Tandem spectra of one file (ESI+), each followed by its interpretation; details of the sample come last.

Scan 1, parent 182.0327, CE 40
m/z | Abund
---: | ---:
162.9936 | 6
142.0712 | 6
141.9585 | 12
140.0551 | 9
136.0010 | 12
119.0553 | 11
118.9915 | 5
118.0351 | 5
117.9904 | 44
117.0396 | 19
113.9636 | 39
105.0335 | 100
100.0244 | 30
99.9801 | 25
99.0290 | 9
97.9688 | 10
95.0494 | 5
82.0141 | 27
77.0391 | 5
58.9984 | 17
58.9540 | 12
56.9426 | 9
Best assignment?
By mass alone: 77.0391 C6H5+. Observed at 326 s.

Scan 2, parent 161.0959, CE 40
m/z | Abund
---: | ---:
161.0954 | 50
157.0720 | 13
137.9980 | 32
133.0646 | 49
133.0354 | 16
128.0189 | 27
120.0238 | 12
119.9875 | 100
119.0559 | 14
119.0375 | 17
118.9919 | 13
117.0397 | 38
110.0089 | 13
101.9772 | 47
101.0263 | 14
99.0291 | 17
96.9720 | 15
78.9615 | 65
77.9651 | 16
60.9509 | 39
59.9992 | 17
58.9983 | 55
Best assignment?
Tentative composition C11H13O+. Some main peaks are unassigned, so the spectrum may be mixed. The spectrum may be mixed. Observed at 326 s.

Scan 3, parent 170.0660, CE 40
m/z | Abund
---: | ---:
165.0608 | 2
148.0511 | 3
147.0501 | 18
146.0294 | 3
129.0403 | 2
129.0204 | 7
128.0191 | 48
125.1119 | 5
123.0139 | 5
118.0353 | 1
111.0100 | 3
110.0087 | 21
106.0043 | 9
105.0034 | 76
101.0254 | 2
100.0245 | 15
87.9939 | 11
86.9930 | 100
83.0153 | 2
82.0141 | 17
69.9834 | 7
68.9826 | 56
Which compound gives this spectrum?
Probably not a sample metabolite as such: magnesium adduct ion, MgC6H12NO3+. Observed at 326 s.

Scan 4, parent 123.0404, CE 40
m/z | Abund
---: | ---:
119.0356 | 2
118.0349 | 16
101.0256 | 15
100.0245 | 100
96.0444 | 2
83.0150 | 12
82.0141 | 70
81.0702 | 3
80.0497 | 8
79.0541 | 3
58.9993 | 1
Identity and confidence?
Probably not a sample metabolite as such: magnesium adduct ion, MgC4H7N2O+. Observed at 326 s.

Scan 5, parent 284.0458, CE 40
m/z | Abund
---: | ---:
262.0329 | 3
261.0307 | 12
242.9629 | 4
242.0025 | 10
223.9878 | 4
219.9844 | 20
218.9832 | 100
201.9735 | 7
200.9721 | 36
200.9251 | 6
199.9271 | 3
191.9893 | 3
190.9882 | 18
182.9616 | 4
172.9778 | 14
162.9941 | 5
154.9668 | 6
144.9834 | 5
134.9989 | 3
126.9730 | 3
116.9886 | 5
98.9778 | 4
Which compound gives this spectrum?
Reads as inorganic or metal-containing ion. Observed at 326 s.

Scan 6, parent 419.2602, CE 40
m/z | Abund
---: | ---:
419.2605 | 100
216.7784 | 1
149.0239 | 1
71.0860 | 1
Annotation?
Tentative composition C19H40NaO8+. This ion alone may not settle the call. Observed at 326 s.

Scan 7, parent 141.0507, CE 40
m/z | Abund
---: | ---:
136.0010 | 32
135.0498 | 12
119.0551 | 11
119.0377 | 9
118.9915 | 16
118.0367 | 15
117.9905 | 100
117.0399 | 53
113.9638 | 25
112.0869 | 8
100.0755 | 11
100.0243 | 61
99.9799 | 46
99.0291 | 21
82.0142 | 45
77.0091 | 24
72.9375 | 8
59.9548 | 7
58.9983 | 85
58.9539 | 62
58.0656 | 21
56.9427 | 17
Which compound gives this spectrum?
Probably not a sample metabolite as such: magnesium adduct ion, MgC4H9N2O2+. The spectrum may be mixed. Observed at 326 s.

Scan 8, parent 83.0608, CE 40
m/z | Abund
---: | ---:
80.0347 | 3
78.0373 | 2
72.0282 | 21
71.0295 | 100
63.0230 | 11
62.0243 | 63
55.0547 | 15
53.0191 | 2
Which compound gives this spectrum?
By mass alone: 55.0547 C4H7+. The spectrum may be mixed. Observed at 326 s.

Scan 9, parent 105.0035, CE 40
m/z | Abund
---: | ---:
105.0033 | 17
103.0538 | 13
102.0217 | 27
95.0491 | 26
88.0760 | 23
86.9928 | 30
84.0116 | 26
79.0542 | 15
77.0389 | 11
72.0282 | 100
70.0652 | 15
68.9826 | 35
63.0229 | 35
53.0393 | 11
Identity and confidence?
Mass differences fit H2O to 86.9928, 2 H2O to 68.9826. Observed at 327 s.

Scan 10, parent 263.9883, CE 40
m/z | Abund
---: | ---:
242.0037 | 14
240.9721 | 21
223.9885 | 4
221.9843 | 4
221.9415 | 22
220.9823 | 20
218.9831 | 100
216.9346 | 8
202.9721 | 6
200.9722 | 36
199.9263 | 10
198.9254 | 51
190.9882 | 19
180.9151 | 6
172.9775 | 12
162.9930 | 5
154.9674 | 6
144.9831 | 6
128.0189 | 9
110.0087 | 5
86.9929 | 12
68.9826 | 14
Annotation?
Reads as inorganic or metal-containing ion. Observed at 327 s.

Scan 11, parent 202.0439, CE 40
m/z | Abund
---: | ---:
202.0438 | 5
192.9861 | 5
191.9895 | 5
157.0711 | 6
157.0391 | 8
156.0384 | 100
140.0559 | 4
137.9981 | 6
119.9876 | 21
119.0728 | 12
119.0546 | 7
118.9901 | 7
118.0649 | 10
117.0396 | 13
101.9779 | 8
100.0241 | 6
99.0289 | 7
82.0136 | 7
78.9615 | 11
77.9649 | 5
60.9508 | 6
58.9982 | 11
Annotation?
The ion is C9H11ClNO2+. The selected precursor is its M+2 isotope peak. The spectrum may be mixed. Observed at 327 s.

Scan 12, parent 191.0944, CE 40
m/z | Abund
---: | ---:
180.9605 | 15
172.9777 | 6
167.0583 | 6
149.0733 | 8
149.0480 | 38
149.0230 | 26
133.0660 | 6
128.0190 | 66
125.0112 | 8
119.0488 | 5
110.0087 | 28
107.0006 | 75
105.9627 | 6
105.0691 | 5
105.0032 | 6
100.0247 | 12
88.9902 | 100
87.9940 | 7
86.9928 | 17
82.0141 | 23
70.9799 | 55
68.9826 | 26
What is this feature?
Mass differences fit C3H6 to 149.0480. By mass alone: 119.0488 C8H7O+. Observed at 327 s.

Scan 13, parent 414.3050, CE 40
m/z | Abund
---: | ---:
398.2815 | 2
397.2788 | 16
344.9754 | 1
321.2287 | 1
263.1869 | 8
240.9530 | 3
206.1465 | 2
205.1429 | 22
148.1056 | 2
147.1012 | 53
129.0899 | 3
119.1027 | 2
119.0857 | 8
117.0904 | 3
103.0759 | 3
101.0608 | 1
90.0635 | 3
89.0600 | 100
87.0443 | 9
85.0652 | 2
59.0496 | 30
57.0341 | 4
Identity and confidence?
C19H44NO8+; most likely C19H40O8 as [M+NH4]+. No structure assigned. Observed at 327 s.
Peak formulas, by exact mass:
  m/z 57.0341 C3H5O+
  m/z 59.0496 C3H7O+
  m/z 87.0443 C4H7O2+
  m/z 89.0600 C4H9O2+
  m/z 119.0857 C9H11+
  m/z 147.1012 C7H15O3+
  m/z 205.1429 C10H21O4+
  m/z 397.2788 C19H41O8+ loss of NH3

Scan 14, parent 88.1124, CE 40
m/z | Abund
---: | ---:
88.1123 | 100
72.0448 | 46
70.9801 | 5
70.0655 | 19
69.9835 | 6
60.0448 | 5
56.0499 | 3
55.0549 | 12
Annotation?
No confident match or formula. Observed at 327 s.

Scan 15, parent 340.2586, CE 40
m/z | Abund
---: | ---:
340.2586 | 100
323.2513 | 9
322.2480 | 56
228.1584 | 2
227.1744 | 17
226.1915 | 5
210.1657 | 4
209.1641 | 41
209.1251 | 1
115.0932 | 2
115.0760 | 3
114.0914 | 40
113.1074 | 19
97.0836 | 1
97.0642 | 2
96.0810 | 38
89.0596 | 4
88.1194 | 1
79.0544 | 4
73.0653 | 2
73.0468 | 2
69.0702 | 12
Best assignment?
Likely O=C1CCCCCNC(=O)CCCCCNC(=O)CCCCCN1 (C18H33N3O3, [M+H]+). Likely class: Lactams. Observed at 327 s.
Peak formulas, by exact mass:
  m/z 69.0702 C5H9+
  m/z 79.0544 C6H7+
  m/z 96.0810 C6H10N+
  m/z 97.0642 C6H9O+
  m/z 113.1074 C6H13N2+
  m/z 114.0914 C6H12NO+
  m/z 115.0760 C6H11O2+
  m/z 209.1641 C12H21N2O+ loss of C6H13NO2
  m/z 226.1915 C12H24N3O+ loss of C6H10O2
  m/z 322.2480 C18H32N3O2+ loss of H2O
  m/z 340.2586 C18H34N3O3+ (precursor)
Structure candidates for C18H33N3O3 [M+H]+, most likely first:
  0.75 O=C1CCCCCNC(=O)CCCCCNC(=O)CCCCCN1
  0.25 other

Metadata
Species: Homo sapiens
MS platform: Thermo Orbitrap Exploris 120
Preparation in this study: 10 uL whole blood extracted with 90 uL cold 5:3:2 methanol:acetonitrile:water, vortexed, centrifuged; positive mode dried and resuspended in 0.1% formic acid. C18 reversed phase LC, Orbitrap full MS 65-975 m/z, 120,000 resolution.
Run details: material: whole blood; method: positive ion mode, C18; chromatography: Reversed phase; ACQUITY UPLC BEH C18 (100 x 2.1mm,1.7um)
Project: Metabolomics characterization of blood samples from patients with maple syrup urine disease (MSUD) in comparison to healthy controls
